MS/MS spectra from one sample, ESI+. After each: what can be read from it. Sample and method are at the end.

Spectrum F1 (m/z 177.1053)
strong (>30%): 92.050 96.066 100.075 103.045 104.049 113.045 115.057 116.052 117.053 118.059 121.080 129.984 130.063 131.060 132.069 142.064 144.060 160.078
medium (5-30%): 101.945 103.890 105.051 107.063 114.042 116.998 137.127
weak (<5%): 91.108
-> Neutral losses: NH3 to 160.078. Formula: undetermined. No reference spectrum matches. Retention 3.5 min.

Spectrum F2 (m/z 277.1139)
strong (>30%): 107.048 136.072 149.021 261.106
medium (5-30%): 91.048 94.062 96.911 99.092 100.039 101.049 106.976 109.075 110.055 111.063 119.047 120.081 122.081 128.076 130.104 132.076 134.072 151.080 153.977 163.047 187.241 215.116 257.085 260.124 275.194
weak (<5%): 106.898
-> Small ions: 120.081 C8H10N+, 99.092 C5H11N2+. Commonly read as 120.081 (phenylalanine immonium), though other structures fit. Formula: undetermined. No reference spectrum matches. Retention 4.1 min.

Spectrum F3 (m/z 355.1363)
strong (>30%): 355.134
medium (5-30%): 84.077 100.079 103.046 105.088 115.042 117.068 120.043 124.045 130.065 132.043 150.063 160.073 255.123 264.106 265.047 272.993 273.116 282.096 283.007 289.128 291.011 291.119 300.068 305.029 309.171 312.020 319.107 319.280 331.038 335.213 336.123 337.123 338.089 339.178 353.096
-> Neutral losses: H2O to 337.123, CH2O2 + H2O to 291.119. Formula: undetermined. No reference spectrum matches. Retention 4.5 min.

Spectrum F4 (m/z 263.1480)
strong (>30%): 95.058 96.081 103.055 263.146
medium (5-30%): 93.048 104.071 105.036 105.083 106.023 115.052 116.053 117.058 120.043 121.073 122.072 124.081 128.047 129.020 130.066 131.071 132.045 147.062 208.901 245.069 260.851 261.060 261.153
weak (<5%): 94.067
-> Small ions: 104.071 C4H10NO2+, 96.081 C6H10N+. Formula: undetermined. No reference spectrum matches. Retention 4.6 min.

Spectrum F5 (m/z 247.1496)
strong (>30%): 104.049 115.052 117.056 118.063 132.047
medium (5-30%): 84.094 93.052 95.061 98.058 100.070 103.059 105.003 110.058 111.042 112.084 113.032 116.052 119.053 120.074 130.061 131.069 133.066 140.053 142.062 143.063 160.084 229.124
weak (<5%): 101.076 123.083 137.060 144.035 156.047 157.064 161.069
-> Formula: undetermined. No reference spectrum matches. Retention 4.8 min.

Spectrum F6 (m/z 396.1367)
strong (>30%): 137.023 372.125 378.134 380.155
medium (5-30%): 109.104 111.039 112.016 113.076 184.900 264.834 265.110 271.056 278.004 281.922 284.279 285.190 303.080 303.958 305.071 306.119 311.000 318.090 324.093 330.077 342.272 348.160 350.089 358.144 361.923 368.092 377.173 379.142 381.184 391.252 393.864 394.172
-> Neutral losses: C6H6 to 318.090, C3H9NO2 to 305.071. Formula: undetermined. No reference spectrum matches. Retention 4.9 min.

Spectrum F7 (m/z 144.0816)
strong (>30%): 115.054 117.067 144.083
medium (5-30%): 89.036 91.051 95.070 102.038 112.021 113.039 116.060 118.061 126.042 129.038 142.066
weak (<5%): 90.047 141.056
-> Ion formula probably C10H10N+. This ion alone may not settle the call. Retention 5.4 min.

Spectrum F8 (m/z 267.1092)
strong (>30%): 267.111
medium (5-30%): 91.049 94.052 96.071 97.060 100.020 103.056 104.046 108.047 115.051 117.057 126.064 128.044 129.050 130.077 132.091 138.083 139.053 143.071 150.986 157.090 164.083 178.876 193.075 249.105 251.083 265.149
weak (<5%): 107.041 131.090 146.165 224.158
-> Candidate ion formulas, none certain: C11H15N4O4+ (53% of fragment height). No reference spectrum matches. Retention 5.9 min.

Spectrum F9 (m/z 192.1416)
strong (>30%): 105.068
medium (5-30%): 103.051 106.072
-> Candidate ion formulas, none certain: C9H22NOS+ (42% of fragment height). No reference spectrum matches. Retention 6.0 min.

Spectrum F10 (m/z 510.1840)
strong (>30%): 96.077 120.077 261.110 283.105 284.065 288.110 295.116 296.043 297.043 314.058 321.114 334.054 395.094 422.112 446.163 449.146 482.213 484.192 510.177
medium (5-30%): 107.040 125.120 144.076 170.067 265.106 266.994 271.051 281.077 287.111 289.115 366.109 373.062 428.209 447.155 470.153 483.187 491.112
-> Neutral losses: CH2O2 + H2O to 446.163. Formula: undetermined. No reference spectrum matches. Retention 6.0 min.

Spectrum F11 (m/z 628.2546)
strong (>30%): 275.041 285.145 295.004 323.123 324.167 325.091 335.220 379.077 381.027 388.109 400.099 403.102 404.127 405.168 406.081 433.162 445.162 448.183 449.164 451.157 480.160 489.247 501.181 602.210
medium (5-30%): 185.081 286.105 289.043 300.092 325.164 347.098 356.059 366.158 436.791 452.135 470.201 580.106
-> Candidate ion formulas, none certain: C36H38NO9+ (95% of fragment height). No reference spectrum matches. Retention 6.0 min.

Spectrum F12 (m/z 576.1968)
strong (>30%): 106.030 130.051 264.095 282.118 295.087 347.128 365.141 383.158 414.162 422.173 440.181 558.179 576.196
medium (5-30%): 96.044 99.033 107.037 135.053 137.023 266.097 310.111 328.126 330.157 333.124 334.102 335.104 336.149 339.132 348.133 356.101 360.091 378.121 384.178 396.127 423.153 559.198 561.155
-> Neutral losses: H2O to 558.179, C6H12O6 to 396.127. Formula: undetermined. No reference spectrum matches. Retention 6.3 min.

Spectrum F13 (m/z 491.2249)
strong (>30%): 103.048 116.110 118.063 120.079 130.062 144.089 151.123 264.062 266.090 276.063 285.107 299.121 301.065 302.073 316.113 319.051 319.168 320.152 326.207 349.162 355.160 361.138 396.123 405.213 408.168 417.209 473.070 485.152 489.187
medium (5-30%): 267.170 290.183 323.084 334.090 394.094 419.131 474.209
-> Small ions: 103.048 C3H7N2O2+. Formula: undetermined. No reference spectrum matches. Retention 6.5 min.

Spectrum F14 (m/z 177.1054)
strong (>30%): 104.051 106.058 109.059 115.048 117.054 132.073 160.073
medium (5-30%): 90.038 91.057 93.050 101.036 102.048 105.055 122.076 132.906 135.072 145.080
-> Formula: undetermined. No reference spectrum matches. Retention 7.2 min.

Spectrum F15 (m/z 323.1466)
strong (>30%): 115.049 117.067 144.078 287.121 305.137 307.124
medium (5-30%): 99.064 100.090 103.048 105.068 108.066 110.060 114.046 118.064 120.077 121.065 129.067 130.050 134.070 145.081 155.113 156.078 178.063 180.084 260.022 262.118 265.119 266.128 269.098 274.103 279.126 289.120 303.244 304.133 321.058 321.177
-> Small ions: 103.048 C3H7N2O2+. Candidate ion formulas, none certain: C13H19N6O4+ (87% of fragment height). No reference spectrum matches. Retention 7.3 min.

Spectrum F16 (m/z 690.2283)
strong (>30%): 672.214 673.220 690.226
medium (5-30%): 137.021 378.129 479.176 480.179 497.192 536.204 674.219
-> Neutral losses: H2O to 672.214. Candidate ion formulas, none certain: C29H40NO18+ (97% of fragment height); C40H36NO10+ (97% of fragment height). Top candidate: [M+H]+ of C29H39NO18. Assuming C29H40NO18+: fragments: 672.214 C29H38NO17+, 536.204 C26H34NO11+, 479.176 C20H31O13+, 137.021 C7H5O3+. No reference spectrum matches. Retention 7.8 min.

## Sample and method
Species: Bacillus
Instrument: micrOTOF-Q II
Method: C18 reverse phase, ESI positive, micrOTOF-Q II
Material: bacterial culture extract
Medium: A1 liquid medium
Setting: marine, Antarctica
Insecticidal activity class: C
Extract: ethyl acetate
Data set: Dataset Creation from GNPS Molcular Networking
Tags: Marine, Bacteria
Repository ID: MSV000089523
